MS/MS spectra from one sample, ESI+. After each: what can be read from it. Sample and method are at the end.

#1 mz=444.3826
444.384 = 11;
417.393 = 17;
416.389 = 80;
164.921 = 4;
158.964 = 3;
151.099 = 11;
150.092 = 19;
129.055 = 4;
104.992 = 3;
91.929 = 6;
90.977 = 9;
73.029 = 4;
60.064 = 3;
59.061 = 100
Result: Mass differences fit CO to 416.389. Small ions: 59.061 C2H7N2+. RT 7.4 min.

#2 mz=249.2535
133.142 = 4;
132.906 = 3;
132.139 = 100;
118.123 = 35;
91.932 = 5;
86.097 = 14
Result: Small ions: 132.139 C7H18NO+, 118.123 C6H16NO+. RT 7.7 min.

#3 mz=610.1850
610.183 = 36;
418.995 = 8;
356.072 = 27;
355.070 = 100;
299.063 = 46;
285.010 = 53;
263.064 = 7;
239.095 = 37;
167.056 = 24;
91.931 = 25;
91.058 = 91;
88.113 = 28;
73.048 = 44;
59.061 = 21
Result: Reads as siloxane background ion. RT 7.3 min.

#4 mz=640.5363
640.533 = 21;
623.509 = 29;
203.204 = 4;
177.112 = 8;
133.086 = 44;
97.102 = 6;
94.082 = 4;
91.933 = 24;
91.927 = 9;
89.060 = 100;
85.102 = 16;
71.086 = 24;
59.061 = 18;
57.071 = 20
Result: [M+NH4]+ of C34H70O9; a weak lead is CCCCCCCCCCCCCCCCCCOCCOCCOCCOCCOCCOCCOCCOCCO or something close to it. Class: Organooxygen compounds. RT 7.6 min.
Ranked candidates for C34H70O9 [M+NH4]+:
  CCCCCCCCCCCCCCCCCCOCCOCCOCCOCCOCCOCCOCCOCCO, p=0.61
  none of these, p=0.39
Annotated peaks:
  640.533: C34H74NO9+ (precursor)
  623.509: C34H71O9+ (loss of NH3)
  97.102: C7H13+
  85.102: C6H13+
  71.086: C5H11+
  57.071: C4H9+

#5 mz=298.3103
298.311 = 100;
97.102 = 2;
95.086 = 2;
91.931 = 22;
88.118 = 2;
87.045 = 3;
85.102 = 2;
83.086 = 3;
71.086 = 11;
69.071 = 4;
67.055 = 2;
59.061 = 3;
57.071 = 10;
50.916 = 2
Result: Composition C19H40NO+; not identified further. This scan alone may not settle the call. RT 7.7 min.
Annotated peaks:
  298.311: C19H40NO+ (precursor)
  97.102: C7H13+
  95.086: C7H11+
  85.102: C6H13+
  83.086: C6H11+
  71.086: C5H11+
  69.071: C5H9+
  67.055: C5H7+
  57.071: C4H9+

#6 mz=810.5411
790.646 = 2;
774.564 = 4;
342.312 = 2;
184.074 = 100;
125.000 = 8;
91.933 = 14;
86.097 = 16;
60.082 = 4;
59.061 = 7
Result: Small ions: 86.097 C5H12N+, 59.061 C2H7N2+. RT 7.5 min.

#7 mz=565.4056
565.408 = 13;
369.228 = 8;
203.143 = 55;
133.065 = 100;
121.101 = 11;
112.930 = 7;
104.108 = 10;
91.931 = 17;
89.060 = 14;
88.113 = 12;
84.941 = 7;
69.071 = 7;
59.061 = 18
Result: [M+H]+ of C40H52O2, probably Canthaxanthin (Euglenanone), CC(C=CC=C(C)C=CC1=C(C)C(=O)CCC1(C)C)=CC=CC=C(C)C=CC=C(C)C=CC1=C(C)C(=O)CCC1(C)C. Class: Prenol lipids. RT 7.8 min.
Ranked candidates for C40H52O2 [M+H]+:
  Canthaxanthin (Euglenanone), CC(C=CC=C(C)C=CC1=C(C)C(=O)CCC1(C)C)=CC=CC=C(C)C=CC=C(C)C=CC1=C(C)C(=O)CCC1(C)C, p=0.77
  CC(C=CC=C(C)C=CC1=CC(=O)C(C)CC1(C)C)=CC=CC=C(C)C=CC=C(C)C=CC1=C(C)C(=O)CCC1(C)C, p=0.05
  none of these, p=0.18
Annotated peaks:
  565.408: C40H53O2+ (precursor)
  203.143: C14H19O+
  133.065: C9H9O+
  121.101: C9H13+
  69.071: C5H9+

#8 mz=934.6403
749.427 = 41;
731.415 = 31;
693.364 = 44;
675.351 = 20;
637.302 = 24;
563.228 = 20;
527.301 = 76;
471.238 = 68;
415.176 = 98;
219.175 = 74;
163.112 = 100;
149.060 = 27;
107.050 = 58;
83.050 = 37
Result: [M+NH4]+ of C56H84O10, probably CC(C)(C)c1cc(CCC(=O)OCC(CO)(COC(=O)CCc2cc(C(C)(C)C)c(O)c(C(C)(C)C)c2)COC(=O)CCc2cc(C(C)(C)C)c(O)c(C(C)(C)C)c2)cc(C(C)(C)C)c1O. RT 7.7 min.
Ranked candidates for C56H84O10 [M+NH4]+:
  CC(C)(C)c1cc(CCC(=O)OCC(CO)(COC(=O)CCc2cc(C(C)(C)C)c(O)c(C(C)(C)C)c2)COC(=O)CCc2cc(C(C)(C)C)c(O)c(C(C)(C)C)c2)cc(C(C)(C)C)c1O, p=0.75
  none of these, p=0.25
Annotated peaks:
  749.427: C44H61O10+
  693.364: C40H53O10+
  637.302: C36H45O10+
  527.301: C31H43O7+
  471.238: C27H35O7+
  415.176: C23H27O7+
  219.175: C15H23O+
  163.112: C11H15O+
  149.060: C9H9O2+
  107.050: C7H7O+ hydroxybenzyl
  83.050: C5H7O+

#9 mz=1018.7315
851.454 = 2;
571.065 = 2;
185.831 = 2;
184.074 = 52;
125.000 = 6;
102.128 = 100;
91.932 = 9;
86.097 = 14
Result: Small ions: 102.128 C6H16N+, 86.097 C5H12N+. RT 7.7 min.

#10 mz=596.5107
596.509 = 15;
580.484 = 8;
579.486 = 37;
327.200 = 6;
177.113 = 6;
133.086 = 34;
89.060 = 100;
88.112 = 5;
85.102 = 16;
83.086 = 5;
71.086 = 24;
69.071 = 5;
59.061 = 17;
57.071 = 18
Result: [M+NH4]+ of C32H66O8; a weak lead is CCCCCCCCCCCCCCCCCCOCCOCCOCCOCCOCCOCCOCCO or something close to it. Class: Organooxygen compounds. RT 7.7 min.
Ranked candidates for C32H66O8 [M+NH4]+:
  CCCCCCCCCCCCCCCCCCOCCOCCOCCOCCOCCOCCOCCO, p=0.59
  none of these, p=0.41
Annotated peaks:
  596.509: C32H70NO8+ (precursor)
  580.484: C31H66NO8+ (loss of CH4)
  579.486: C32H67O8+ (loss of NH3)
  85.102: C6H13+
  83.086: C6H11+
  71.086: C5H11+
  69.071: C5H9+
  57.071: C4H9+

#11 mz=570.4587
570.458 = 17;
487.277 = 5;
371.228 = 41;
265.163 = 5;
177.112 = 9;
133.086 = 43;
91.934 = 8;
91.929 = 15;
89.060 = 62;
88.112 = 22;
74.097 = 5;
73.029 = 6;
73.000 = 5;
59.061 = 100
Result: Ion formula probably C29H64NO9+. This spectrum alone may not be enough to confirm it. RT 7.6 min.
Annotated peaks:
  570.458: C29H64NO9+ (precursor)
  371.228: C16H35O9+
  177.112: C8H17O4+
  133.086: C6H13O3+
  89.060: C4H9O2+
  73.029: C3H5O2+

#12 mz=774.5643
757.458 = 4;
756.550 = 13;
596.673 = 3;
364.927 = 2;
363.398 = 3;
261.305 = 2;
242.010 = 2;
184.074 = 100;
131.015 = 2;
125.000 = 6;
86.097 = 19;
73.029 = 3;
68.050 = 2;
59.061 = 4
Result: Likely the lipid PC 34:2;O (C42H80NO9P, [M+H]+). RT 7.5 min.
Annotated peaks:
  125.000: C2H6O4P+
  86.097: C5H12N+

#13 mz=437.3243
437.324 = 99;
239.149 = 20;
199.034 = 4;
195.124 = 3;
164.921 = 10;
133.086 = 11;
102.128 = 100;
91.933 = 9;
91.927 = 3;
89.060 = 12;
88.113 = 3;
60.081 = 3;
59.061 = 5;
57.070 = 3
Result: Small ions: 102.128 C6H16N+, 89.060 C4H9O2+. RT 7.3 min.

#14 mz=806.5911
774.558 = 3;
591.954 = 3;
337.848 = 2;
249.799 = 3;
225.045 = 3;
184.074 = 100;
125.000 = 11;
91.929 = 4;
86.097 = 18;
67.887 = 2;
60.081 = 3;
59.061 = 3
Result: Tentatively the lipid PC 35:1;O2 (C43H84NO10P, [M+H]+). RT 7.8 min.
Annotated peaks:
  125.000: C2H6O4P+
  86.097: C5H12N+

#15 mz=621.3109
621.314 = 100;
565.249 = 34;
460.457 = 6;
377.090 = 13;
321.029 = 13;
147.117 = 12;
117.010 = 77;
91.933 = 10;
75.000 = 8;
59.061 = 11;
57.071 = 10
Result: Ion formula probably C33H51O7P2+. This scan alone may not settle the call. RT 7.6 min.
Ranked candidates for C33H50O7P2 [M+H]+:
  CC(C)(C)c1ccc(OP2OCC3(CO2)COP(=O)(Oc2ccc(C(C)(C)C)cc2C(C)(C)C)OC3)c(C(C)(C)C)c1, p=0.24
  CC(C)(C)c1ccc(OP2(=O)OCC3(CO2)COP(=O)(c2ccc(C(C)(C)C)cc2C(C)(C)C)OC3)c(C(C)(C)C)c1 (in silico), p=0.03
  none of these, p=0.73
Annotated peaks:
  621.314: C33H51O7P2+ (precursor)
  565.249: C29H43O7P2+ (loss of C4H8)
  321.029: C11H15O7P2+
  147.117: C11H15+
  57.071: C4H9+

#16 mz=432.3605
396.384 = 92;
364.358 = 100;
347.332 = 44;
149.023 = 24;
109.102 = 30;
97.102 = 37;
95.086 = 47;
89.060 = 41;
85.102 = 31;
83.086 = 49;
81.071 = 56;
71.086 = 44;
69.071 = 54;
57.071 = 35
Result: Mass differences fit HCl to 396.384. Small ions: 109.102 C8H13+, 97.102 C7H13+, 95.086 C7H11+, 89.060 C4H9O2+, 85.102 C6H13+, 83.086 C6H11+, 81.071 C6H9+, 71.086 C5H11+, 69.071 C5H9+, 57.071 C4H9+. Commonly read as 89.060 (polyethylene glycol unit), though other structures fit. RT 7.6 min.

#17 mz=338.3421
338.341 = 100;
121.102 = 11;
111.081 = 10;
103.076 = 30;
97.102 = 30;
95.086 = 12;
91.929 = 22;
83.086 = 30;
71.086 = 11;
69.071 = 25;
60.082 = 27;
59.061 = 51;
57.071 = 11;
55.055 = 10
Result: Composition C22H44NO+; not identified further. RT 7.4 min.
Annotated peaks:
  338.341: C22H44NO+ (precursor)
  121.102: C9H13+
  111.081: C7H11O+
  97.102: C7H13+
  95.086: C7H11+
  83.086: C6H11+
  71.086: C5H11+
  69.071: C5H9+
  60.082: C3H10N+
  57.071: C4H9+
  55.055: C4H7+

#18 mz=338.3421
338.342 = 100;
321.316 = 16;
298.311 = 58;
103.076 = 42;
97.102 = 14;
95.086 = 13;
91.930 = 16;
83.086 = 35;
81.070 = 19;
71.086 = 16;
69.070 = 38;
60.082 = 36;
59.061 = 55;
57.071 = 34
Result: Ion C22H44NO+, likely [M+H]+ of C22H43NO; structure open. RT 7.8 min.
Annotated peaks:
  338.342: C22H44NO+ (precursor)
  321.316: C22H41O+ (loss of NH3)
  298.311: C19H40NO+ (loss of C3H4)
  97.102: C7H13+
  95.086: C7H11+
  83.086: C6H11+
  81.070: C6H9+
  71.086: C5H11+
  69.070: C5H9+
  60.082: C3H10N+
  57.071: C4H9+

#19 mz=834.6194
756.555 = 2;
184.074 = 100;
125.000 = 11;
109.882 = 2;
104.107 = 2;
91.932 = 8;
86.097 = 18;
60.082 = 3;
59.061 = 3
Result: Tentatively the lipid PC 37:1;O2 (C45H88NO10P, [M+H]+). RT 7.7 min.
Annotated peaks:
  125.000: C2H6O4P+
  86.097: C5H12N+

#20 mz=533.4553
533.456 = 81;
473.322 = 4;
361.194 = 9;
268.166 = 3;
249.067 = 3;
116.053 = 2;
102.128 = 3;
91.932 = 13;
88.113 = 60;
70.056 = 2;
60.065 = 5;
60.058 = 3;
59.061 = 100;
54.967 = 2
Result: Composition C32H62NaO4+; not identified further. This ion alone may not settle the call. Much of the strong signal is not assigned to this ion. RT 7.3 min.

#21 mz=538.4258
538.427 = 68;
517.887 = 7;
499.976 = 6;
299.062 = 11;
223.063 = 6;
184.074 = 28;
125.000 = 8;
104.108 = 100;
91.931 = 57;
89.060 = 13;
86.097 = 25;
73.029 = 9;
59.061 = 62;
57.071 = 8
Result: Tentatively the lipid LPC O-20:0 (C28H60NO6P, [M+H]+). RT 7.4 min.
Annotated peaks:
  538.427: C28H61NO6P+ (precursor)
  125.000: C2H6O4P+
  104.108: C5H14NO+
  86.097: C5H12N+
  73.029: C3H5O2+
  57.071: C4H9+

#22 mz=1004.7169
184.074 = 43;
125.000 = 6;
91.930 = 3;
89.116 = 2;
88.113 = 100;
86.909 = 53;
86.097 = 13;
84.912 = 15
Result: Small ions: 88.113 C5H14N+, 86.097 C5H12N+. RT 7.6 min.

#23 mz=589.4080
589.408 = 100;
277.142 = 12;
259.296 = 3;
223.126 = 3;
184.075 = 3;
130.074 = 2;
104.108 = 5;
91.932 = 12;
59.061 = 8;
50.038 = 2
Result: Ion formula probably C33H58NaO7+. This ion alone may not settle the call. RT 7.8 min.

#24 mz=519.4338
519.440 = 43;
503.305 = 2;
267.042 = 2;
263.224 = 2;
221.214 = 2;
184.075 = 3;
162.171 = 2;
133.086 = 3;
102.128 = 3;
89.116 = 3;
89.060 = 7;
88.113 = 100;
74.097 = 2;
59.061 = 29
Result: Small ions: 89.060 C4H9O2+, 88.113 C5H14N+, 59.061 C2H7N2+. RT 7.7 min.

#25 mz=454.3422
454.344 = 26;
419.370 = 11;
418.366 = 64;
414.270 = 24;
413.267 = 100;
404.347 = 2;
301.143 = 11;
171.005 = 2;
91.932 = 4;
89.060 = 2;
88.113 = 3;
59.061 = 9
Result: Mass differences fit HCl to 418.366. Small ions: 59.061 C2H7N2+. RT 7.6 min.

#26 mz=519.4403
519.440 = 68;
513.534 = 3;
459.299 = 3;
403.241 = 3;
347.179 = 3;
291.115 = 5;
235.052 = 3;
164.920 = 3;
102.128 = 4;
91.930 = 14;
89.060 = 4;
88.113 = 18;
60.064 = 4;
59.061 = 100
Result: Ion formula probably C31H60NaO4+. This ion alone may not settle the call. Much of the strong signal is not assigned to this ion. RT 7.5 min.

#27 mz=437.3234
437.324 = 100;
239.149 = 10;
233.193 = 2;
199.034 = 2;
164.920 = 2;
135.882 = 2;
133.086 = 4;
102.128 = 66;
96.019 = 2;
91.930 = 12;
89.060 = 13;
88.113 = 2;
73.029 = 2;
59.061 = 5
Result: Small ions: 102.128 C6H16N+, 89.060 C4H9O2+, 59.061 C2H7N2+. Commonly read as 89.060 (polyethylene glycol unit), though other structures fit. RT 7.7 min.

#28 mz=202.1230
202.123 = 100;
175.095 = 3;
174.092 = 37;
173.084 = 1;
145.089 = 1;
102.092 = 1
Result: Tentatively 6-ethoxy-2,4-dimethylquinoline, CCOc1ccc2nc(C)cc(C)c2c1 (C13H15NO, [M+H]+). Class: Quinolines and derivatives. RT 7.8 min.
Ranked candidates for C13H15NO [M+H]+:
  6-ethoxy-2,4-dimethylquinoline, CCOc1ccc2nc(C)cc(C)c2c1, p=0.67
  none of these, p=0.33
Annotated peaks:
  202.123: C13H16NO+ (precursor)
  174.092: C11H12NO+ (loss of C2H4)

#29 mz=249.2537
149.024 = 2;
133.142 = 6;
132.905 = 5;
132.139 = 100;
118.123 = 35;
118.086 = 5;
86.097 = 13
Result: Small ions: 132.139 C7H18NO+, 118.123 C6H16NO+. RT 7.4 min.

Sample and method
Organism: Homo sapiens
Mass spectrometer: Q-Exactive
Preparation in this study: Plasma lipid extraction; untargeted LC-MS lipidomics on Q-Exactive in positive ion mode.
Material: plasma
Method: positive mode LC-MS, Q-Exactive
Clinical group: normal control
Study: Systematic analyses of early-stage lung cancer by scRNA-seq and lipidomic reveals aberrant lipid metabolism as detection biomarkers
